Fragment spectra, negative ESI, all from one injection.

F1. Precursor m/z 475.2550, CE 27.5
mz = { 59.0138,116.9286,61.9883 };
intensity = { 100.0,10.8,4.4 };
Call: Tentative composition C23H39O10-.
Peaks: 59.0138: C2H3O2-

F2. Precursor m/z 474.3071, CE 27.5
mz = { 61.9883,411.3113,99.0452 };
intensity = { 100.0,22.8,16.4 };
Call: Fragments with one fitting formula: 99.0452 C5H7O2-. Tentative formulas, best first: C24H44NO8-, score 0.89.

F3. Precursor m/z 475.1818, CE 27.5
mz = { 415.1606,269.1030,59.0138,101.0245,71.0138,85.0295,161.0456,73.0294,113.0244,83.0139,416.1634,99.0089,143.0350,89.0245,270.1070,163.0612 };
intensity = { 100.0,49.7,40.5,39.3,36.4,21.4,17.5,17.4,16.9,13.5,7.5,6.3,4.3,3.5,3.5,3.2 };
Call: Composition C21H31O12-; not identified further.
Peaks: 269.1030: C13H17O6-; 161.0456: C6H9O5-; 143.0350: C6H7O4-; 113.0244: C5H5O3-; 101.0245: C4H5O3-; 99.0089: C4H3O3-; 85.0295: C4H5O2-; 83.0139: C4H3O2-; 73.0294: C3H5O2-; 71.0138: C3H3O2-; 59.0138: C2H3O2-

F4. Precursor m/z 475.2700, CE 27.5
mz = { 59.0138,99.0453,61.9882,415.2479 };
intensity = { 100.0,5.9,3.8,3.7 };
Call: Fragments with one fitting formula: 99.0453 C5H7O2-, 59.0138 C2H3O2-.

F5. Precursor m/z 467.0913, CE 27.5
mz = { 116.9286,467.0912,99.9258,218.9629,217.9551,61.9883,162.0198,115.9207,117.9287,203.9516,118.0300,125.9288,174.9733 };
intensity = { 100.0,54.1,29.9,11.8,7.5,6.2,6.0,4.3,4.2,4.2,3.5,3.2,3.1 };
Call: Reads as inorganic or metal-containing ion.

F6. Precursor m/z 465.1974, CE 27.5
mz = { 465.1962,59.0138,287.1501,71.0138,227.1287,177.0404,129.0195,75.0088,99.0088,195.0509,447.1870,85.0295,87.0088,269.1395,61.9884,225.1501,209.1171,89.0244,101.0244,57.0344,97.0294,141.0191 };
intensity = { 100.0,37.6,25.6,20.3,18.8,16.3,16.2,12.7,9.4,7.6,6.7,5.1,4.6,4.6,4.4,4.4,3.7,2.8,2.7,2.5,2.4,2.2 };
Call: Precursor loses H2O to 447.1870. Fragments with one fitting formula: 101.0244 C4H5O3-, 99.0088 C4H3O3-, 97.0294 C5H5O2-, 89.0244 C3H5O3-, 87.0088 C3H3O3-, 85.0295 C4H5O2-, 75.0088 C2H3O3-, 71.0138 C3H3O2-, 59.0138 C2H3O2-, 57.0344 C3H5O-. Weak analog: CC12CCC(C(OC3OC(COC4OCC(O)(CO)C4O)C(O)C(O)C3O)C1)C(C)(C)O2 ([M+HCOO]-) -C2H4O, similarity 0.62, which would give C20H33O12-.

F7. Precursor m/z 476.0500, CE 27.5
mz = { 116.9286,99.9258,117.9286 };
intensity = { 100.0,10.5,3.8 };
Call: Reads as inorganic or metal-containing ion.

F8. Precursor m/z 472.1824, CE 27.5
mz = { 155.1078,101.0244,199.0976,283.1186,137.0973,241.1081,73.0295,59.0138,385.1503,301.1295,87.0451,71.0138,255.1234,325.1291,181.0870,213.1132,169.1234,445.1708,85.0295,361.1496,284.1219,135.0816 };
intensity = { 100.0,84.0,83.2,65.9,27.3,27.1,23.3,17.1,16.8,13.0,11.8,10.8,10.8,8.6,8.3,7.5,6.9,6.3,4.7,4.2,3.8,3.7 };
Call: Fragments with one fitting formula: 155.1078 C9H15O2-, 137.0973 C9H13O-, 101.0244 C4H5O3-, 87.0451 C4H7O2-, 73.0295 C3H5O2-, 71.0138 C3H3O2-, 59.0138 C2H3O2-.

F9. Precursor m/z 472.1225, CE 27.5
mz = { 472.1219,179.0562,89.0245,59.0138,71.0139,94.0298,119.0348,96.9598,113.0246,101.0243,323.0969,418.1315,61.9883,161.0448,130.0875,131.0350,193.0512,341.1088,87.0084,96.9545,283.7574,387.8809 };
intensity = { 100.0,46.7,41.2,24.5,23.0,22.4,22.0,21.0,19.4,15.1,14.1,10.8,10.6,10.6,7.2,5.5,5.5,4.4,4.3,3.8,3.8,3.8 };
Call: Fragments with one fitting formula: 130.0875 C6H12NO2-, 113.0246 C5H5O3-, 101.0243 C4H5O3-, 94.0298 C5H4NO-, 89.0245 C3H5O3-, 71.0139 C3H3O2-, 59.0138 C2H3O2-. Possible markers: 113.0246 (hexuronic acid or hexose fragment), 89.0245 (lactate).

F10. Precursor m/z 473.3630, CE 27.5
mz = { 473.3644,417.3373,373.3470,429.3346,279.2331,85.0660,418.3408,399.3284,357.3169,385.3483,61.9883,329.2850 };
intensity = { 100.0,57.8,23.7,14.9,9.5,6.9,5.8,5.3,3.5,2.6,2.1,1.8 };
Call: C30H49O4-; most likely C30H50O4 as [M-H]-. No structure assigned.

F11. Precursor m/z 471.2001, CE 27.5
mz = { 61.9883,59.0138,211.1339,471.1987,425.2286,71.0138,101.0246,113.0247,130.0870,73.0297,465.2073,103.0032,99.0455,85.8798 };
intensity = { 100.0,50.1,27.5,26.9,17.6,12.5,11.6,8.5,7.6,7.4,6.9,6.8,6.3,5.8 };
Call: Fragments with one fitting formula: 113.0247 C5H5O3-, 101.0246 C4H5O3-, 99.0455 C5H7O2-, 73.0297 C3H5O2-, 71.0138 C3H3O2-, 59.0138 C2H3O2-.

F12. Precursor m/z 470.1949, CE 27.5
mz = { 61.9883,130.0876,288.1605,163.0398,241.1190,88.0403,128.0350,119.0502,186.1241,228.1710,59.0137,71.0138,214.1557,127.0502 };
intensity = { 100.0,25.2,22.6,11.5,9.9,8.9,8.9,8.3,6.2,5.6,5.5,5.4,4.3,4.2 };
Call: Fragments with one fitting formula: 130.0876 C6H12NO2-, 119.0502 C8H7O-, 88.0403 C3H6NO2-, 71.0138 C3H3O2-, 59.0137 C2H3O2-.

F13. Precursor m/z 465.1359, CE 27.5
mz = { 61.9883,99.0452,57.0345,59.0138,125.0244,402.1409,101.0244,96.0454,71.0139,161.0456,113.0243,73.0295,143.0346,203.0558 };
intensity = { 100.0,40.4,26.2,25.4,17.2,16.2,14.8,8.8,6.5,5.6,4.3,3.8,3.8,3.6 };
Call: Fragments with one fitting formula: 125.0244 C6H5O3-, 101.0244 C4H5O3-, 99.0452 C5H7O2-, 96.0454 C5H6NO-, 71.0139 C3H3O2-, 59.0138 C2H3O2-, 57.0345 C3H5O-.

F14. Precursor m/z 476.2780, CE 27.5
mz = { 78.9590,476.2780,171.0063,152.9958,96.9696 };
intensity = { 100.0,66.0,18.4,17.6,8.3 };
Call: [M-H]- of C23H44NO7P; probably GP-NAE 18:2, CCCCCC=CCC=CCCCCCCCC(=O)NCCOP(=O)(O)OCC(O)CO or a near isomer. Class: Glycerophospholipids.
Peaks: 476.2780: C23H43NO7P- (precursor); 171.0063: C3H8O6P-; 152.9958: C3H6O5P-; 96.9696: H2O4P-; 78.9590: O3P-
Candidates for C23H44NO7P [M-H]-, with the chance of each: GP-NAE 18:2, CCCCCC=CCC=CCCCCCCCC(=O)NCCOP(=O)(O)OCC(O)CO, p=0.78; other, p=0.22

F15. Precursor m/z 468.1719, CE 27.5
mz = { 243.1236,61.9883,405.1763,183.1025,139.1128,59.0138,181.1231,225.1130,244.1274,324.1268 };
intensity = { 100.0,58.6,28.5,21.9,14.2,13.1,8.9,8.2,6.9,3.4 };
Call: Fragments with one fitting formula: 139.1128 C9H15O-, 59.0138 C2H3O2-.

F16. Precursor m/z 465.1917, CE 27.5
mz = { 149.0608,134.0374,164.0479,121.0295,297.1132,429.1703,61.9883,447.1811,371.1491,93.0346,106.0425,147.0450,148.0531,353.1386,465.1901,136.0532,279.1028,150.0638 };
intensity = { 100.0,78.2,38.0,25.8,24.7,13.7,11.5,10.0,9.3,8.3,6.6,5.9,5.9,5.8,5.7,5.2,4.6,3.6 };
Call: Tentative composition C27H29O7-.
Peaks: 465.1901: C27H29O7- (precursor); 279.1028: C18H15O3- loss of C9H14O4; 164.0479: C9H8O3-•; 149.0608: C9H9O2-; 147.0450: C9H7O2-; 134.0374: C8H6O2-•; 121.0295: C7H5O2-; 93.0346: C6H5O-

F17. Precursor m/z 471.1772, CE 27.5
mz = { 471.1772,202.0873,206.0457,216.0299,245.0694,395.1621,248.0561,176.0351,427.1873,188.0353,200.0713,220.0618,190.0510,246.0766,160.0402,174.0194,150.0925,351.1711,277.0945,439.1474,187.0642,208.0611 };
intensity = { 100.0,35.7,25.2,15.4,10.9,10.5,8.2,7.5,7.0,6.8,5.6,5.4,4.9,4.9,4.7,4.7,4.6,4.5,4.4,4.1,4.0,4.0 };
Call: Fragments with one fitting formula: 150.0925 C9H12NO-.

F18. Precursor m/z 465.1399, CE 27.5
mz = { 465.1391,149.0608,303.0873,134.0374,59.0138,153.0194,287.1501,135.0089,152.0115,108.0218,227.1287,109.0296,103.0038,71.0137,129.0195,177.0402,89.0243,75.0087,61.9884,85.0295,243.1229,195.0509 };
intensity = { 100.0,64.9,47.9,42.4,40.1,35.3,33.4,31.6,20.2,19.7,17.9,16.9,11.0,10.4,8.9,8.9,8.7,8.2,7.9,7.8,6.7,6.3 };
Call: Tentative composition C22H25O11-.
Peaks: 465.1391: C22H25O11- (precursor); 227.1287: C12H19O4-; 195.0509: C6H11O7-; 177.0402: C6H9O6-; 153.0194: C7H5O4-; 152.0115: C7H4O4-•; 149.0608: C9H9O2-; 134.0374: C8H6O2-•; 129.0195: C5H5O4-; 109.0296: C6H5O2-; 108.0218: C6H4O2-•; 103.0038: C3H3O4-; 89.0243: C3H5O3-; 85.0295: C4H5O2-; 75.0087: C2H3O3-; 71.0137: C3H3O2-; 59.0138: C2H3O2-

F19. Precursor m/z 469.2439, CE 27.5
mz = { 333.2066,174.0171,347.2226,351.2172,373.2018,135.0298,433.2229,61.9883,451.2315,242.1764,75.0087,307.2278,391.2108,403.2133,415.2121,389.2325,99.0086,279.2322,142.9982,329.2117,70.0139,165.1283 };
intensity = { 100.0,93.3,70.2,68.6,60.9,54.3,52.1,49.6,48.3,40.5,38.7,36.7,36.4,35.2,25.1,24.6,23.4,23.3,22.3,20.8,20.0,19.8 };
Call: Composition C24H37O9-; not identified further.

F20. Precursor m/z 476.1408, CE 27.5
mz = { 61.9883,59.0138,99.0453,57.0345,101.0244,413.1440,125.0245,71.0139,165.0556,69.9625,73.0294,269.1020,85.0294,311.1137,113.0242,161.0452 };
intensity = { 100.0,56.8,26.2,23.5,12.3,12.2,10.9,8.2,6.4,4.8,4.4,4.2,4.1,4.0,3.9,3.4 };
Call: Tentative composition C19H26NO13-.
Peaks: 311.1137: C15H19O7- loss of C4H7NO6; 165.0556: C9H9O3-; 125.0245: C6H5O3-; 101.0244: C4H5O3-; 99.0453: C5H7O2-; 85.0294: C4H5O2-; 73.0294: C3H5O2-; 71.0139: C3H3O2-; 59.0138: C2H3O2-; 57.0345: C3H5O-

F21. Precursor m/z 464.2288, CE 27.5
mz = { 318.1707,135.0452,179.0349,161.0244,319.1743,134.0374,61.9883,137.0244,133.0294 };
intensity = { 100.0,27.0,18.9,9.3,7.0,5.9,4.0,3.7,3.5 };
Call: Tentative composition C24H34NO8-.

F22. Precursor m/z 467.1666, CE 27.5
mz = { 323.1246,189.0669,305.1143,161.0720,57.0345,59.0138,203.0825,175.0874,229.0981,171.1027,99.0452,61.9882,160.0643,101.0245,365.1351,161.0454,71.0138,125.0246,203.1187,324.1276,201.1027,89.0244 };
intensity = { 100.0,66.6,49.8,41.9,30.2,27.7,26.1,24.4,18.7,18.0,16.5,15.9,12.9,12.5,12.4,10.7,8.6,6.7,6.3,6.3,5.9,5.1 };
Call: Tentative composition C21H27N2O10-.
Peaks: 365.1351: C14H23NO10-•; 305.1143: C15H17N2O5- loss of C6H10O5; 229.0981: C13H13N2O2-; 203.1187: C12H15N2O-; 203.0825: C11H11N2O2-; 189.0669: C10H9N2O2-; 175.0874: C10H11N2O-; 171.1027: C9H15O3-; 161.0720: C9H9N2O-; 161.0454: C6H9O5-; 160.0643: C9H8N2O-•; 125.0246: C6H5O3-; 101.0245: C4H5O3-; 99.0452: C5H7O2-; 89.0244: C3H5O3-; 71.0138: C3H3O2-; 59.0138: C2H3O2-; 57.0345: C3H5O-

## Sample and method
Organism listed for the study: Sedum alfredii
Mass spectrometer: Q Exactive
Project: Reference metabolome of Sedum alfredii, several tissues, redundant spectra removed
